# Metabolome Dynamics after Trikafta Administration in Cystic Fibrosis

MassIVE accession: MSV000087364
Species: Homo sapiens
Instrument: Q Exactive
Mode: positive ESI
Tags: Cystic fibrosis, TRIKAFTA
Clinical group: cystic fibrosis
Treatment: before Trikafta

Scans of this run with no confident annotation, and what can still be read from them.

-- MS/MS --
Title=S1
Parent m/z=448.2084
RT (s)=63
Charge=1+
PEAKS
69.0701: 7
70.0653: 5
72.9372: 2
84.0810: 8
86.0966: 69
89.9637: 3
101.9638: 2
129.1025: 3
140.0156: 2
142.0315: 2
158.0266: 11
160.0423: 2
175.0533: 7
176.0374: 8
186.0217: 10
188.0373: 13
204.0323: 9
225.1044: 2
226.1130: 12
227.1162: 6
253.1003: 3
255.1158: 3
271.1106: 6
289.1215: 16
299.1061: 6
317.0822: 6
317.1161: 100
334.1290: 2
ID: Fragments with one fitting formula: 86.0966 C5H12N+, 84.0810 C5H10N+, 70.0653 C4H8N+, 69.0701 C5H9+. Often a marker: 86.0966 (leucine or isoleucine immonium); isomers are possible. Formula: undetermined. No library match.

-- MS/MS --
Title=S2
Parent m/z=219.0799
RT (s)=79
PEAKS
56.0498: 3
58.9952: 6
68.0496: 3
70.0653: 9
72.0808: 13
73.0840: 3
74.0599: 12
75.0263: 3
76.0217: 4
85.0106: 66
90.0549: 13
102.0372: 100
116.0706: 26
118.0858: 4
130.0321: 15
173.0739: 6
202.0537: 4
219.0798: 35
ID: Tentatively CC1NC(C(=O)NC(C)C(=O)O)CS1 or a related isomer (C8H14N2O3S, [M+H]+).
Peak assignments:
  58.9952 = C2H3S+ (C6H12N2O3 lost)
  70.0653 = C4H8N+ (C4H7NO3S lost)
  72.0808 = C4H10N+ (C4H5NO3S lost)
  74.0599 = C3H8NO+ (C5H7NO2S lost)
  85.0106 = C4H5S+ (C4H10N2O3 lost)
  90.0549 = C3H8NO2+ (C5H7NOS lost)
  102.0372 = C4H8NS+ (C4H7NO3 lost)
  116.0706 = C5H10NO2+ (C3H5NOS lost)
  130.0321 = C5H8NOS+ (C3H7NO2 lost)
  173.0739 = C7H13N2OS+ (CH2O2 lost)
  202.0537 = C8H12NO3S+ (NH3 lost)
  219.0798 = precursor
Chance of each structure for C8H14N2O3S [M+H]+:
  CC1NC(C(=O)NC(C)C(=O)O)CS1 0.53
  something else 0.47

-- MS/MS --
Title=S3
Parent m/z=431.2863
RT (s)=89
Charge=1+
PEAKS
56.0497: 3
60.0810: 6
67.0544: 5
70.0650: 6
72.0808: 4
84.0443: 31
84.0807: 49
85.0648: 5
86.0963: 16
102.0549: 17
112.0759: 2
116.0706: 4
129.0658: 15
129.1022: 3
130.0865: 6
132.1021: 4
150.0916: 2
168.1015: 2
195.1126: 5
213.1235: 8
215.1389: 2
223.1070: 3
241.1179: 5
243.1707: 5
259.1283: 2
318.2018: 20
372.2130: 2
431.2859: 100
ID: Fragments with one fitting formula: 132.1021 C6H14NO2+, 130.0865 C6H12NO2+, 129.1022 C6H13N2O+, 129.0658 C5H9N2O2+, 116.0706 C5H10NO2+, 102.0549 C4H8NO2+, 86.0963 C5H12N+, 85.0648 C5H9O+, 84.0807 C5H10N+, 84.0443 C4H6NO+, 72.0808 C4H10N+, 70.0650 C4H8N+, 67.0544 C5H7+, 60.0810 C3H10N+, 56.0497 C3H6N+. Often a marker: 86.0963 (leucine or isoleucine immonium), 84.0807 (lysine or pipecolate immonium), 84.0443 (glutamate or glutamine fragment); isomers are possible. Formula candidates: C20H39N4O6+ (score 0.26, explains 100%). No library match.

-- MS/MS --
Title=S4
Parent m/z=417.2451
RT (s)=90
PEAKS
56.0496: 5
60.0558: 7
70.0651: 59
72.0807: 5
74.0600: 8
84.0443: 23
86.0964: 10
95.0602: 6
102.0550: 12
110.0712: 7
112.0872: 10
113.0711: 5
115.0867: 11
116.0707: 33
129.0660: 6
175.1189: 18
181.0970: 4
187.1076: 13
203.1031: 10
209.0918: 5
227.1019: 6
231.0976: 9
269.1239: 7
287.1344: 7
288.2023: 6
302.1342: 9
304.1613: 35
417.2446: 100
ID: Tentatively Glu-Arg-Leu, CC(C)CC(NC(=O)C(CCCN=C(N)N)NC(=O)C(N)CCC(=O)O)C(=O)O or a related isomer (C17H32N6O6, [M+H]+). Class: Polypeptides.
Peak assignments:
  56.0496 = C3H6N+
  70.0651 = C4H8N+
  72.0807 = C4H10N+
  74.0600 = C3H8NO+
  84.0443 = C4H6NO+
  86.0964 = C5H12N+
  95.0602 = C5H7N2+
  102.0550 = C4H8NO2+
  110.0712 = C5H8N3+
  112.0872 = C5H10N3+
  113.0711 = C5H9N2O+
  115.0867 = C5H11N2O+
  116.0707 = C5H10NO2+
  129.0660 = C5H9N2O2+
  175.1189 = C6H15N4O2+
  181.0970 = C9H13N2O2+
  187.1076 = C8H15N2O3+
  209.0918 = C10H13N2O3+
  227.1019 = C10H15N2O4+ (C7H18N4O2 lost)
  231.0976 = C9H15N2O5+ (C8H18N4O lost)
  269.1239 = C11H17N4O4+ (C6H16N2O2 lost)
  287.1344 = C11H19N4O5+ (C6H14N2O lost)
  288.2023 = C12H26N5O3+ (C5H7NO3 lost)
  302.1342 = C12H20N3O6+ (C5H13N3 lost)
  304.1613 = C11H22N5O5+ (C6H11NO lost)
  417.2446 = precursor

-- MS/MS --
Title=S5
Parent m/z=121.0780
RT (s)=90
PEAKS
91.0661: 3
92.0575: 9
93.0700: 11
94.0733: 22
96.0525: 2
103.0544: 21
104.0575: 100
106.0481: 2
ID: Fragments with one fitting formula: 93.0700 C7H9+. Formula: undetermined. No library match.

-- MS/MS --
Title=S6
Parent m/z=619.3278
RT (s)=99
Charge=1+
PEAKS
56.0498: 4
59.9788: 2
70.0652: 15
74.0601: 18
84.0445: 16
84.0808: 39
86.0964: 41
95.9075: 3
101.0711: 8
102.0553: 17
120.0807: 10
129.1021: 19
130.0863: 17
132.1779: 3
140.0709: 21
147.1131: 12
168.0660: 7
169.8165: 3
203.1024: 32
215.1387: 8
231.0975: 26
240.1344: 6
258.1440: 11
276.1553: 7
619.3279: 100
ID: Best ion formula, uncertain: C26H47N6O11+.
Peak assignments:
  56.0498 = C3H6N+
  70.0652 = C4H8N+
  74.0601 = C3H8NO+
  84.0445 = C4H6NO+
  84.0808 = C5H10N+
  86.0964 = C5H12N+
  101.0711 = C4H9N2O+
  102.0553 = C4H8NO2+
  120.0807 = C8H10N+
  129.1021 = C6H13N2O+
  130.0863 = C6H12NO2+
  140.0709 = C7H10NO2+
  147.1131 = C6H15N2O2+
  168.0660 = C8H10NO3+
  203.1024 = C8H15N2O4+
  215.1387 = C10H19N2O3+
  231.0975 = C9H15N2O5+
  240.1344 = C11H18N3O3+
  258.1440 = C11H20N3O4+
  276.1553 = C11H22N3O5+
  619.3279 = precursor

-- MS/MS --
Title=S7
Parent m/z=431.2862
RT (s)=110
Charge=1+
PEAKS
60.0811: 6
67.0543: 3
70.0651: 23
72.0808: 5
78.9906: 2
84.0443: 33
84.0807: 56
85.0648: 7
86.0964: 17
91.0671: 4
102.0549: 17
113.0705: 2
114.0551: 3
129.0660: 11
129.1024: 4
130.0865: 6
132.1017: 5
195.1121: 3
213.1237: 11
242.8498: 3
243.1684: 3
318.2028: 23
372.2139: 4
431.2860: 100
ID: Fragments with one fitting formula: 130.0865 C6H12NO2+, 129.1024 C6H13N2O+, 129.0660 C5H9N2O2+, 114.0551 C5H8NO2+, 102.0549 C4H8NO2+, 86.0964 C5H12N+, 85.0648 C5H9O+, 84.0807 C5H10N+, 84.0443 C4H6NO+, 72.0808 C4H10N+, 70.0651 C4H8N+, 67.0543 C5H7+, 60.0811 C3H10N+. Often a marker: 86.0964 (leucine or isoleucine immonium), 84.0807 (lysine or pipecolate immonium), 84.0443 (glutamate or glutamine fragment); isomers are possible. Formula candidates: C20H39N4O6+ (score 0.24, explains 91%). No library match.

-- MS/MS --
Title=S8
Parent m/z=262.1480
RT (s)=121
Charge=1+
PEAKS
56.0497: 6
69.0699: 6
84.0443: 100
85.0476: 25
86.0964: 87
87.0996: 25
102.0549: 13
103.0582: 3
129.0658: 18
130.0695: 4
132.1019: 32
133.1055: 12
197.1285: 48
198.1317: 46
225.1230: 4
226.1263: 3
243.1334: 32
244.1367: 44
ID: C11H21N2O5+; most likely C11H20N2O5 as [M+H]+. No structure assigned. Class: Carboxylic acids and derivatives. What was isolated is the M+1 isotope of that ion.

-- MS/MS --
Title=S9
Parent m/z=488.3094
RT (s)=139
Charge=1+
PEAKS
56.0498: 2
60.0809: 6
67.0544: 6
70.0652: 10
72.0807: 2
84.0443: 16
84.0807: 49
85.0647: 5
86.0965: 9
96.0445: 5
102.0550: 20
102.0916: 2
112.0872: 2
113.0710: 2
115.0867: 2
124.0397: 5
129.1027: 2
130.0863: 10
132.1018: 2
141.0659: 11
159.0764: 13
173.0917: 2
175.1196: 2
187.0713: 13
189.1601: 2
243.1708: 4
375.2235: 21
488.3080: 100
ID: Fragments with one fitting formula: 159.0764 C6H11N2O3+, 141.0659 C6H9N2O2+, 130.0863 C6H12NO2+, 124.0397 C6H6NO2+, 102.0550 C4H8NO2+, 96.0445 C5H6NO+, 86.0965 C5H12N+, 85.0647 C5H9O+, 84.0807 C5H10N+, 84.0443 C4H6NO+, 70.0652 C4H8N+, 67.0544 C5H7+, 60.0809 C3H10N+. Often a marker: 86.0965 (leucine or isoleucine immonium), 84.0807 (lysine or pipecolate immonium), 84.0443 (glutamate or glutamine fragment); isomers are possible. Formula: undetermined. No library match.

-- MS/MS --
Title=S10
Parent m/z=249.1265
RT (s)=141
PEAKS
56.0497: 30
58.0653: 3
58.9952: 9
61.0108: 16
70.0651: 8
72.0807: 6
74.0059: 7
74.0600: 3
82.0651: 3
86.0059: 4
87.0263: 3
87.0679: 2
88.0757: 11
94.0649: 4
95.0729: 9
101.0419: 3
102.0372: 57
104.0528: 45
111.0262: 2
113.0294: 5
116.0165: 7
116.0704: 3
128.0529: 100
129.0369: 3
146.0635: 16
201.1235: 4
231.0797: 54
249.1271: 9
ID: Tentatively met-val, CSCCC(N)C(=O)NC(C(=O)O)C(C)C or a related isomer (C10H20N2O3S, [M+H]+). Class: Carboxylic acids and derivatives. A better scan would help confirm this.
Peak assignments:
  56.0497 = C3H6N+ (C7H15NO3S lost)
  58.9952 = C2H3S+ (C8H18N2O3 lost)
  61.0108 = C2H5S+ (C8H16N2O3 lost)
  70.0651 = C4H8N+ (C6H13NO3S lost)
  72.0807 = C4H10N+ (C6H11NO3S lost)
  74.0059 = C2H4NS+ (C8H17NO3 lost)
  86.0059 = C3H4NS+ (C7H17NO3 lost)
  88.0757 = C4H10NO+ (C6H11NO2S lost)
  102.0372 = C4H8NS+ (C6H13NO3 lost)
  104.0528 = C4H10NS+ (C6H11NO3 lost)
  116.0165 = C4H6NOS+ (C6H15NO2 lost)
  128.0529 = C6H10NS+ (C4H11NO3 lost)
  146.0635 = C6H12NOS+ (C4H9NO2 lost)
  249.1271 = precursor
Chance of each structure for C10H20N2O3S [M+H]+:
  met-val, CSCCC(N)C(=O)NC(C(=O)O)C(C)C 0.53
  something else 0.47

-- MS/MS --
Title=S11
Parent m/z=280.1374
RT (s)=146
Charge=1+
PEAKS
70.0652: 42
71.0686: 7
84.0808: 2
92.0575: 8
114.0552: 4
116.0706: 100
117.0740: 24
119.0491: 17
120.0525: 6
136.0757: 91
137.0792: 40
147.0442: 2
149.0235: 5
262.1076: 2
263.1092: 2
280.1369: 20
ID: Best ion formula, uncertain: C14H19N2O4+. What was isolated is the M+1 isotope of that ion.

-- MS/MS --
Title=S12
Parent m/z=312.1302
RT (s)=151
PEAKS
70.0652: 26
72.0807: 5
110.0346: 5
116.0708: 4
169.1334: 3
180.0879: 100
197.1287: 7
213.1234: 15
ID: Likely N2,N2-Dimethylguanosine, CN(C)c1nc2c(ncn2C2OC(CO)C(O)C2O)c(=O)[nH]1 or a close isomer (C12H17N5O5, [M+H]+). Class: Purine nucleosides.
Peak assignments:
  70.0652 = C4H8N+
  72.0807 = C4H10N+
  110.0346 = C4H4N3O+
  116.0708 = C5H10NO2+ (C7H8N4O3 lost)
  180.0879 = C7H10N5O+ (C5H8O4 lost)
  197.1287 = C10H17N2O2+ (C2HN3O3 lost)
  213.1234 = C10H17N2O3+ (C2HN3O2 lost)
Chance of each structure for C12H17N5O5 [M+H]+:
  N2,N2-Dimethylguanosine, CN(C)c1nc2c(ncn2C2OC(CO)C(O)C2O)c(=O)[nH]1 0.38
  something else 0.62

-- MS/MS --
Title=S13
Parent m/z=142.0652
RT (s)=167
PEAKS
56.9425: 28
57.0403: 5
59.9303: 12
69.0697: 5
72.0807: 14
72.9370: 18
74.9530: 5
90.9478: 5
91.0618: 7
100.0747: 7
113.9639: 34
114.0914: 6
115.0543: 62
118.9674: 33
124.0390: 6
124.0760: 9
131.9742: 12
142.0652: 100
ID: Best ion formula, uncertain: C10H8N+. This ion alone may not settle the call.

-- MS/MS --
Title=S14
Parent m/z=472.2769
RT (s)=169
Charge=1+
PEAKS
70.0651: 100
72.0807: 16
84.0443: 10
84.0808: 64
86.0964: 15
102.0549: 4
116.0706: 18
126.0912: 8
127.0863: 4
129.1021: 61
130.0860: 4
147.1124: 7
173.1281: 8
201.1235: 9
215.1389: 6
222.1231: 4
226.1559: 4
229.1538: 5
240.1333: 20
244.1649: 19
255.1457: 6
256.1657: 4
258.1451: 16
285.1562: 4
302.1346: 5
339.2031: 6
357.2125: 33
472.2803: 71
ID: Fragments with one fitting formula: 147.1124 C6H15N2O2+, 129.1021 C6H13N2O+, 126.0912 C7H12NO+, 116.0706 C5H10NO2+, 86.0964 C5H12N+, 84.0808 C5H10N+, 84.0443 C4H6NO+, 72.0807 C4H10N+, 70.0651 C4H8N+. Often a marker: 86.0964 (leucine or isoleucine immonium), 84.0808 (lysine or pipecolate immonium), 70.0651 (proline immonium); isomers are possible. Formula candidates: C21H38N5O7+ (score 0.15, explains 100%). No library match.

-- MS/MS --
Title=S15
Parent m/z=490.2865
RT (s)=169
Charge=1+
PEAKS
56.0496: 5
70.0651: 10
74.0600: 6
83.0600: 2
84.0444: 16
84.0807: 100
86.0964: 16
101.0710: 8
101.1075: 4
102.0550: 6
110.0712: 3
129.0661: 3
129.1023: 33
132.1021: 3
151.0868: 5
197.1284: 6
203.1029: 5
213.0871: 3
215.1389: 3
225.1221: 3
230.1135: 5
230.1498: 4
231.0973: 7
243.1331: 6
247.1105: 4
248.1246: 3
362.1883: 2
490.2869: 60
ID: Best ion formula, uncertain: C21H40N5O8+.
Peak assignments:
  56.0496 = C3H6N+
  70.0651 = C4H8N+
  74.0600 = C3H8NO+
  84.0444 = C4H6NO+
  84.0807 = C5H10N+
  86.0964 = C5H12N+
  101.0710 = C4H9N2O+
  102.0550 = C4H8NO2+
  129.1023 = C6H13N2O+
  151.0868 = C8H11N2O+
  197.1284 = C10H17N2O2+
  203.1029 = C8H15N2O4+
  230.1135 = C9H16N3O4+
  231.0973 = C9H15N2O5+
  243.1331 = C11H19N2O4+
  490.2869 = precursor

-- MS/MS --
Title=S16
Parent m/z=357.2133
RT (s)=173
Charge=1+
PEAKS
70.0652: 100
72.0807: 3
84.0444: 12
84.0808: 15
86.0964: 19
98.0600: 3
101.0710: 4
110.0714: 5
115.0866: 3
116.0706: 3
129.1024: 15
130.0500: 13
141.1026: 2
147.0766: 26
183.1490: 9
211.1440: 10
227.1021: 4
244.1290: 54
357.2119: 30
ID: Tentatively Ile-Pro-Gln, CCC(C)C(N)C(=O)N1CCCC1C(=O)NC(CCC(N)=O)C(=O)O or a related isomer (C16H28N4O5, [M+H]+).
Peak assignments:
  70.0652 = C4H8N+
  84.0444 = C4H6NO+
  84.0808 = C5H10N+
  86.0964 = C5H12N+
  110.0714 = C5H8N3+
  129.1024 = C6H13N2O+
  130.0500 = C5H8NO3+
  147.0766 = C5H11N2O3+
  183.1490 = C10H19N2O+ (C6H10N2O4 lost)
  211.1440 = C11H19N2O2+ (C5H10N2O3 lost)
  227.1021 = C10H15N2O4+ (C6H14N2O lost)
  244.1290 = C10H18N3O4+ (C6H11NO lost)
  357.2119 = precursor
Chance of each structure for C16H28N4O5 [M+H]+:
  Leu-Pro-Gln, CC(C)CC(N)C(=O)N1CCCC1C(=O)NC(CCC(N)=O)C(=O)O 0.24
  Ile-Pro-Gln, CCC(C)C(N)C(=O)N1CCCC1C(=O)NC(CCC(N)=O)C(=O)O 0.15
  something else 0.61

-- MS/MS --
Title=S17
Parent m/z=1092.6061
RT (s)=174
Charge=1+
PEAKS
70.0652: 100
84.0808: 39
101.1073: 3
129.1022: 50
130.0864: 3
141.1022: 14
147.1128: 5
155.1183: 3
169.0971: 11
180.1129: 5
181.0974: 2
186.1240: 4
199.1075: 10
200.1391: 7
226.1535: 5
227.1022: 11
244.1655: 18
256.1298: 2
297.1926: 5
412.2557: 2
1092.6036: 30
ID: Fragments with one fitting formula: 169.0971 C8H13N2O2+, 141.1022 C7H13N2O+, 129.1022 C6H13N2O+, 84.0808 C5H10N+, 70.0652 C4H8N+. Often a marker: 84.0808 (lysine or pipecolate immonium), 70.0652 (proline immonium); isomers are possible. Formula: undetermined. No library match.

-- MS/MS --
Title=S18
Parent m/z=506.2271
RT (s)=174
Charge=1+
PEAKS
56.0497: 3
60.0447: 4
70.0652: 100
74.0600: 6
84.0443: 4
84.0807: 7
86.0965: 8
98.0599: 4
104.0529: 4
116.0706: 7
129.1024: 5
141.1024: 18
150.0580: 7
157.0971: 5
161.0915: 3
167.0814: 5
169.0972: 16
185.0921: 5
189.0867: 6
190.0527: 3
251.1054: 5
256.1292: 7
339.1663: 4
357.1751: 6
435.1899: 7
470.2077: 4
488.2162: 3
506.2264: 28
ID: C20H36N5O8S+; most likely C20H35N5O8S as [M+H]+. No structure assigned.
Peak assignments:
  60.0447 = C2H6NO+
  70.0652 = C4H8N+
  74.0600 = C3H8NO+
  84.0443 = C4H6NO+
  84.0807 = C5H10N+
  86.0965 = C5H12N+
  104.0529 = C4H10NS+
  116.0706 = C5H10NO2+
  129.1024 = C6H13N2O+
  141.1024 = C7H13N2O+
  150.0580 = C5H12NO2S+
  157.0971 = C7H13N2O2+
  167.0814 = C8H11N2O2+
  169.0972 = C8H13N2O2+
  185.0921 = C8H13N2O3+
  189.0867 = C7H13N2O4+
  251.1054 = C9H19N2O4S+
  256.1292 = C11H18N3O4+
  339.1663 = C15H23N4O5+ (C5H13NO3S lost)
  435.1899 = C17H31N4O7S+ (C3H5NO lost)
  470.2077 = C20H32N5O6S+ (2 H2O lost)
  506.2264 = precursor
Chance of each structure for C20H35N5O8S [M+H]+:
  CSCCC(NC(=O)C(NC(=O)C(CO)NC(=O)C1CCCN1C(=O)C(C)N)C(C)O)C(=O)O (in silico) 0.19
  something else 0.81

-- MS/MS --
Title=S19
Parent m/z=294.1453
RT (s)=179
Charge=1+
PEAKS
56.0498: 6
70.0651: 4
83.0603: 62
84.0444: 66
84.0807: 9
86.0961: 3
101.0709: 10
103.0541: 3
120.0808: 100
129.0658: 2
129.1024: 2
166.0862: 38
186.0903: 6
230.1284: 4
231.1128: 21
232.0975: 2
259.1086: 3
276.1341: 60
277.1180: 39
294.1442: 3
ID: Tentatively Gln-Phe, NC(=O)CCC(N)C(=O)NC(Cc1ccccc1)C(=O)O or a related isomer (C14H19N3O4, [M+H]+). Class: Carboxylic acids and derivatives.
Peak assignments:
  56.0498 = C3H6N+
  83.0603 = C4H7N2+
  84.0444 = C4H6NO+
  84.0807 = C5H10N+
  101.0709 = C4H9N2O+ (C10H11NO3 lost)
  120.0808 = C8H10N+ (C6H10N2O4 lost)
  166.0862 = C9H12NO2+ (C5H8N2O2 lost)
  230.1284 = C13H16N3O+ (CH2O2 + H2O lost)
  231.1128 = C13H15N2O2+ (CH5NO2 lost)
  276.1341 = C14H18N3O3+ (H2O lost)
  277.1180 = C14H17N2O4+ (NH3 lost)
  294.1442 = precursor
Chance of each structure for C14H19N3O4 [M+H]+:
  Gln-Phe, NC(=O)CCC(N)C(=O)NC(Cc1ccccc1)C(=O)O 0.70
  something else 0.30
